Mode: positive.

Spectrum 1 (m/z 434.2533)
56.0498 11 C3H6N+
74.0601 36 C3H8NO+
81.0700 11 C6H9+
102.0551 49 C4H8NO2+
105.0699 11 C8H9+
109.0649 12 C7H9O+
120.0656 100 C4H10NO3+
125.0597 8 C7H9O2+
135.0442 13 C8H7O2+
161.1326 19 C12H17+
189.1276 11 C13H17O+
251.1793 9 C19H23+
253.1953 8 C19H25+
269.1902 10 C19H25O+
271.2059 38 C19H27O+
279.1747 7
297.1852 13 C20H25O2+
314.1756 7 C19H24NO3+
315.1959 23 C20H27O3+
360.2170 27 C21H30NO4+
388.2094 24
398.2338 7 C24H32NO4+
401.1933 8
403.2087 9
406.2225 68 C22H32NO6+
407.2256 11
416.2017 13
416.2428 26 C24H34NO5+
Assignment: Ion C24H36NO6+, likely [M+H]+ of C24H35NO6; structure open. RT 5.4 min.

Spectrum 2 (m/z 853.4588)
210.0372 2
394.1984 20 C22H29NNaO4+
395.2018 3
438.2245 100 C24H33NNaO5+
439.2278 17
Assignment: Ion formula probably C48H66N2NaO10+. Another ion of the same compound would help confirm this. RT 5.2 min.

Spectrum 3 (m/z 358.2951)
62.0603 100 C2H8NO+
67.0544 18 C5H7+
69.0700 9 C5H9+
79.0543 12 C6H7+
81.0700 67 C6H9+
93.0700 13 C7H9+
95.0856 30 C7H11+
105.0700 13 C8H9+
107.0856 16 C8H11+
109.1013 21 C8H13+
111.0441 27 C6H7O2+
121.1013 12
131.0858 9 C10H11+
133.1013 20
135.1169 10 C10H15+
145.1013 12 C11H13+
147.1169 10
179.0339 9
197.0446 26
205.0497 30
223.0603 28
244.0732 27
299.1280 35
299.1623 31
303.1102 11
317.1382 27
322.2740 64 C20H36NO2+
340.2845 21 C20H38NO3+
Assignment: The ion is C20H40NO4+. Class: Organonitrogen compounds. This scan alone may not settle the call. RT 5.1 min.

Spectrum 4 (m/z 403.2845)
81.0699 26 C6H9+
93.0700 18 C7H9+
95.0856 15 C7H11+
105.0700 12 C8H9+
107.0856 33 C8H11+
109.1012 10 C8H13+
119.0857 10 C9H11+
121.1012 16
133.1013 12
135.1169 31 C10H15+
147.1169 21
149.1325 29 C11H17+
159.1169 10 C12H15+
161.1325 31 C12H17+
163.1481 10 C12H19+
173.1322 10 C13H17+
175.1483 13 C13H19+
189.1275 25 C13H17O+
219.1381 9 C14H19O2+
339.2683 20 C24H35O+
357.2785 22 C24H37O2+
358.2017 18
367.2628 19 C25H35O2+
376.2121 100
385.1998 10
385.2744 34 C25H37O3+
386.1991 16
403.2857 68 C25H39O4+ precursor
Assignment: The ion is C25H39O4+. RT 5.2 min.

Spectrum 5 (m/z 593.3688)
85.0284 8 C4H5O2+
85.0650 3
97.0286 3
107.0855 6 C8H11+
109.1012 5 C8H13+
113.0599 5 C6H9O2+
121.1012 7
133.1011 4
145.1013 4
147.1168 8
157.1012 10 C12H13+
159.1167 7 C12H15+
171.1170 3
175.1117 4
194.1178 4
253.1951 41 C19H25+
254.1989 4
271.2058 100 C19H27O+
272.2093 11
304.1907 18
316.1906 37
317.1938 16
355.2629 12 C24H35O2+
395.2930 3
413.3050 49 C27H41O3+
414.3080 7
431.3153 47 C27H43O4+
432.3183 8
Assignment: Ion C33H53O9+, likely [M+H]+ of C33H52O9; structure open. Class: Steroids and steroid derivatives. This scan alone may not settle the call. RT 5.2 min.

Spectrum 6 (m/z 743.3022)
323.1253 23 C18H20NaO4+
324.1288 3
383.1464 100 C20H24NaO6+
384.1497 12
Assignment: Ion formula probably C40H48NaO12+. RT 5.1 min.

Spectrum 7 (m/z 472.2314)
69.0700 1 C5H9+
71.0493 2 C4H7O+
71.0856 1 C5H11+
81.0700 2 C6H9+
93.0699 1 C7H9+
95.0855 2 C7H11+
97.0648 2 C6H9O+
99.0805 2 C6H11O+
105.0700 1 C8H9+
107.0854 2 C8H11+
109.0648 1 C7H9O+
109.1014 2 C8H13+
111.0807 2 C7H11O+
121.1012 2
123.1170 2 C9H15+
135.1169 1 C10H15+
142.0476 9 C4H9NNaO3+
229.1223 3 C15H17O2+
327.1931 17 C19H28NaO3+
328.1964 2
353.1723 5 C20H26NaO4+
373.2356 3 C21H34NaO4+
410.2311 5 C23H33NNaO4+
417.2248 12 C22H34NaO6+
418.2285 4
454.2185 4
455.2263 1
472.2305 100 C24H35NNaO7+ precursor
Assignment: Ion C24H35NNaO7+, likely [M+Na]+ of C24H35NO7; structure open. RT 5.1 min.

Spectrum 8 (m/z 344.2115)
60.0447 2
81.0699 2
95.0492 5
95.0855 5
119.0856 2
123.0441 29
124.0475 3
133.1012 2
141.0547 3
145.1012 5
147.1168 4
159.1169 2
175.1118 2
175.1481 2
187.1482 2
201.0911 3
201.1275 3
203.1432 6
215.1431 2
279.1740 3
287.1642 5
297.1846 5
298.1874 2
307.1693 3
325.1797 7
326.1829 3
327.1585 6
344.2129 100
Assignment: Low-mass fragments fit 159.1169 C12H15+, 145.1012 C11H13+, 141.0547 C7H9O3+, 123.0441 C7H7O2+, 119.0856 C9H11+, 95.0855 C7H11+, 95.0492 C6H7O+, 81.0699 C6H9+, 60.0447 C2H6NO+. No confident formula. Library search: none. RT 5.3 min.

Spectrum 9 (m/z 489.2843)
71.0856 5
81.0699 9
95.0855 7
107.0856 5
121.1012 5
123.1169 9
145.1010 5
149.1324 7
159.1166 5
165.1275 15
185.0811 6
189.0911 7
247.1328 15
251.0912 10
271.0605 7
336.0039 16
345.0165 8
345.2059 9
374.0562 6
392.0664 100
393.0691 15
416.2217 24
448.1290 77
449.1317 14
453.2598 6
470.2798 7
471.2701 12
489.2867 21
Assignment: The ion is C28H41O7+. This scan alone may not settle the call. Some main peaks are unassigned, so the spectrum may be mixed. RT 5.2 min.

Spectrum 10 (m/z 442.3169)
71.0493 40 C4H7O+
81.0699 29 C6H9+
85.0649 24 C5H9O+
86.0964 33 C5H12N+
93.0699 22 C7H9+
95.0492 37 C6H7O+
95.0856 32 C7H11+
107.0856 25 C8H11+
109.0649 22 C7H9O+
109.1013 24 C8H13+
111.0805 22 C7H11O+
119.0856 27 C9H11+
121.1012 23
133.1014 23
135.1169 23 C10H15+
145.1013 22 C11H13+
173.0962 36 C12H13O+
185.1326 24 C14H17+
203.1431 33 C14H19O+
221.1535 37 C14H21O2+
283.1690 25
287.2009 50
343.2264 25 C22H31O3+
361.2373 67 C22H33O4+
379.2479 100 C22H35O5+
407.2559 39
425.2665 89
442.3157 26 C24H44NO6+ precursor
Assignment: The ion is C24H44NO6+. This scan alone may not settle the call. RT 5.0 min.

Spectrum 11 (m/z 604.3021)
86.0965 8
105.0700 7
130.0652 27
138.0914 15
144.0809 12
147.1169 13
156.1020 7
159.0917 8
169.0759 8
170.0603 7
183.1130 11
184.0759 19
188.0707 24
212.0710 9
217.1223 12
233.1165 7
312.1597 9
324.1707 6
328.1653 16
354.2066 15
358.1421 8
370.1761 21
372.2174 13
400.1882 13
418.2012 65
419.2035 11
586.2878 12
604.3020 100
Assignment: Low-mass fragments fit 159.0917 C10H11N2+, 156.1020 C8H14NO2+, 144.0809 C10H10N+, 138.0914 C8H12NO+, 130.0652 C9H8N+, 105.0700 C8H9+, 86.0965 C5H12N+. Often a marker: 130.0652 (indole methylene); isomers are possible. Formula candidates: C34H42N3O7+ 0.48. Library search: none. RT 5.1 min.

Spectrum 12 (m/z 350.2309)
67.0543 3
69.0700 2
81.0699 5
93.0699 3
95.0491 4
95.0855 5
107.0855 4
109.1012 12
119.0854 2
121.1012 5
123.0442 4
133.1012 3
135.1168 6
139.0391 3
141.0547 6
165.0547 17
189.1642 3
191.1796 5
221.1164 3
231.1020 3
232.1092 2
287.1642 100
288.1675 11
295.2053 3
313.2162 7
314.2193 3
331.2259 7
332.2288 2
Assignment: Ion formula probably C18H33NNaO4+. Another ion of the same compound would help confirm this. RT 5.3 min.

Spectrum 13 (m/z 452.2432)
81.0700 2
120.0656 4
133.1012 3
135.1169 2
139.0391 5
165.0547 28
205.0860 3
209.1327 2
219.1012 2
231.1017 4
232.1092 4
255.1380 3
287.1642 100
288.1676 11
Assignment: Formula candidates: C27H34NO5+ 0.85. If C27H34NO5+: assigned ions: 287.1642 C18H23O3+, 231.1017 C14H15O3+, 165.0547 C9H9O3+, 139.0391 C7H7O3+. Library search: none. RT 5.1 min.

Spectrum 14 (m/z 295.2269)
67.0544 43 C5H7+
69.0700 17 C5H9+
71.0856 47 C5H11+
81.0699 45 C6H9+
83.0856 27 C6H11+
85.0648 17 C5H9O+
93.0700 32 C7H9+
95.0856 33 C7H11+
97.1013 18 C7H13+
99.0805 52 C6H11O+
105.0700 22 C8H9+
107.0856 26 C8H11+
109.1013 23 C8H13+
111.0805 18 C7H11O+
121.1012 29
129.0547 57 C6H9O3+
133.1013 19
135.1169 23 C10H15+
145.1013 26 C11H13+
147.1169 43
149.1325 17 C11H17+
151.1118 35 C10H15O+
161.1325 26 C12H17+
163.1117 23 C11H15O+
179.1431 18 C12H19O+
259.2059 28 C18H27O+
277.2164 100 C18H29O2+
295.2273 21 C18H31O3+ precursor
Assignment: A weak lead: FA 18:3;O, C18H30O3, [M+H]+. RT 5.2 min.

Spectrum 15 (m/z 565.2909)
84.0808 5 C5H10N+
86.0965 6 C5H12N+
105.0699 4 C8H9+
120.0808 6 C8H10N+
133.1013 6
138.0914 11 C8H12NO+
147.1169 5
166.0864 7 C9H12NO2+
172.0756 4 C11H10NO+
182.0813 4 C9H12NO3+
217.1222 8 C14H17O2+
233.1172 7 C14H17O3+
252.0863 4 C12H14NO5+
285.1598 14 C17H21N2O2+
289.1547 9 C16H21N2O3+
312.1594 9 C19H22NO3+
313.1549 12 C18H21N2O3+
331.1650 15 C18H23N2O4+
354.2063 16 C22H28NO3+
359.1603 5 C19H23N2O5+
372.2170 9 C22H30NO4+
388.1909 7 C25H26NO3+
400.2116 4 C23H30NO5+
406.2016 5 C25H28NO4+
434.1957 5 C26H28NO5+
485.1240 7
547.2812 16 C32H39N2O6+
565.2918 100 C32H41N2O7+ precursor
Assignment: Ion C32H41N2O7+, likely [M+H]+ of C32H40N2O7; structure open. RT 5.2 min.
Structure candidates for C32H40N2O7 [M+H]+, most likely first: 0.10 C=C1CC2CC=CC(=O)OC3C(C)C(CC=Cc4nc(co4)C4OCCC(CC(C1)O2)O4)OC(C(C)=CC#N)C3C | 0.90 other

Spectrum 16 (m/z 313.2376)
67.0534 13 C5H7+
71.0846 28 C5H11+
81.0689 18
83.0845 9
93.0688 11
95.0845 17
97.1001 8
99.0794 36
107.0856 14 C8H11+
109.1013 15 C8H13+
119.0856 9 C9H11+
121.1012 12
125.0961 10 C8H13O+
127.1118 10 C8H15O+
133.1013 10
135.1169 16 C10H15+
141.1275 45 C9H17O+
145.1014 10 C11H13+
151.1118 10 C10H15O+
161.1326 13 C12H17+
163.1118 13 C11H15O+
169.1224 23 C10H17O2+
170.0448 9
259.2057 9 C18H27O+
277.2163 58 C18H29O2+
295.2271 100 C18H31O3+
296.0918 52
296.2308 10
Assignment: Ion C18H33O4+, likely [M+H]+ of C18H32O4; structure open. RT 5.1 min.

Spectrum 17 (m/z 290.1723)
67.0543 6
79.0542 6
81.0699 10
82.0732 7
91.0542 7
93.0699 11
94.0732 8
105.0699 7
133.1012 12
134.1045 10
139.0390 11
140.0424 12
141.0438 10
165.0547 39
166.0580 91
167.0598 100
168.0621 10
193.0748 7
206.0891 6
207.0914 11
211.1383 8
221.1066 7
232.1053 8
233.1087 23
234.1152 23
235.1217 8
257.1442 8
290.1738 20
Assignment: Ion formula probably C15H25NNaO3+. Another ion of the same compound would help confirm this. Some main peaks are unassigned, so the spectrum may be mixed. RT 5.3 min.

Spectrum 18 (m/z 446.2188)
82.0651 5 C5H8N+
100.0758 5 C5H10NO+
107.0856 6 C8H11+
121.0648 6 C8H9O+
147.1169 7
166.0860 5 C9H12NO2+
178.0499 6 C9H8NO3+
179.1066 5 C11H15O2+
192.0656 12 C10H10NO3+
194.0813 9 C10H12NO3+
210.0761 6 C10H12NO4+
220.0605 52 C11H10NO4+
238.0712 5 C11H12NO5+
285.1848 10 C19H25O2+
287.1642 6 C18H23O3+
313.2166 7 C21H29O2+
340.1909 11 C21H26NO3+
358.2014 21 C21H28NO4+
386.1960 100 C22H28NO5+
387.1994 14
391.2628 7
409.2735 28
410.2771 12
411.2887 8
427.2840 34
428.2879 14
429.2984 6
446.2183 11 C24H32NO7+ precursor
Assignment: Ion C24H32NO7+, likely [M+H]+ of C24H31NO7; structure open. RT 5.3 min.

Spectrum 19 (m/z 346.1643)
81.0699 2 C6H9+
93.0699 2 C7H9+
95.0856 1 C7H11+
107.0856 2 C8H11+
109.1013 3 C8H13+
123.0441 2 C7H7O2+
128.0343 6
133.1014 1
135.1169 3 C10H15+
145.1012 1 C11H13+
147.1170 1
149.1326 2 C11H17+
156.0292 3 C6H6NO4+
159.1168 1 C12H15+
165.0549 1 C9H9O3+
172.0241 8 C6H6NO5+
191.1431 1 C13H19O+
201.1275 4 C14H17O+
212.0555 2 C9H10NO5+
219.1380 6 C14H19O2+
224.0556 4 C10H10NO5+
278.1026 3 C14H16NO5+
287.1643 4 C18H23O3+
291.1105 6 C15H17NO5+•
327.1572 3
328.1581 2
329.2115 3
346.1648 100 C19H24NO5+ precursor
Assignment: Ion formula probably C19H24NO5+. This spectrum alone may not be enough to confirm it. RT 5.3 min.

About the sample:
Organism or sample type: Alternaria
MS platform: Q Exactive
Extract: ethyl acetate
Method: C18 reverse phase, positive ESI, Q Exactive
Time: 3 weeks
Material: fungal culture extract
Study: Chemical and Genetic Fungal Diversity
Tags: LCMS, ALTERNARIA
